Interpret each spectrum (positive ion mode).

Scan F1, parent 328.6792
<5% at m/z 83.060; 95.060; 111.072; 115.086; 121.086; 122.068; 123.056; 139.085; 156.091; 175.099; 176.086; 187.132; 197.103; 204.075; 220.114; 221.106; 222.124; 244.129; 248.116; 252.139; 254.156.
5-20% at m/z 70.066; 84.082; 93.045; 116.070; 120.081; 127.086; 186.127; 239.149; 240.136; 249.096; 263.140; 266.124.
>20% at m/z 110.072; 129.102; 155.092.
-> Low-mass fragments fit 120.081 C8H10N+, 110.072 C5H8N3+, 93.045 C5H5N2+, 84.082 C5H10N+, 70.066 C4H8N+. Often a marker: 120.081 (phenylalanine immonium), 110.072 (histidine immonium), 70.066 (proline immonium); isomers are possible. No confident formula. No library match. tR 113 s.

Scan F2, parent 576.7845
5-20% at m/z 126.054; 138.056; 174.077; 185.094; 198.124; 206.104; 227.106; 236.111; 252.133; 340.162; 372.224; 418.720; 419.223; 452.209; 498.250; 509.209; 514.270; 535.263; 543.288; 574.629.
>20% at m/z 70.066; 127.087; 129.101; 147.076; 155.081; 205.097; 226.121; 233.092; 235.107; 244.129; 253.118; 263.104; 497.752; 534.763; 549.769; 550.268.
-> Low-mass fragments fit 138.056 C7H8NO2+, 70.066 C4H8N+. Often a marker: 70.066 (proline immonium); isomers are possible. No confident formula. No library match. tR 112 s.

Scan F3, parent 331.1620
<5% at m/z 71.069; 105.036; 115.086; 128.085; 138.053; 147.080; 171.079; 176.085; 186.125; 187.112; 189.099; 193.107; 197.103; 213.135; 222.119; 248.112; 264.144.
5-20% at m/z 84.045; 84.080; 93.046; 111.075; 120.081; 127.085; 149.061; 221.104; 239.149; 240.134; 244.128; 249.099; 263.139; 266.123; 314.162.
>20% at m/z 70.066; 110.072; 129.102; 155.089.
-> Low-mass fragments fit 120.081 C8H10N+, 110.072 C5H8N3+, 84.045 C4H6NO+, 70.066 C4H8N+. Often a marker: 110.072 (histidine immonium), 70.066 (proline immonium); isomers are possible. No confident formula. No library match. tR 109 s.

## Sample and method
Species: Homo sapiens
Mass spectrometer: maXis
Study design: Saliva from ten healthy volunteers was collected at nine time points over a day, with some time points taken before and after tooth brushing. The study profiles saliva metabolite variation over time and with brushing.
Preparation in this study: Saliva extracted with standard methanol extraction; C18 reversed-phase UHPLC, Bruker maXis Impact, positive mode LC-MS/MS, 12 min gradient.
Run details: material: saliva; time: time point 6; extract: methanol
Data set: SEED - Saliva Metabolomics
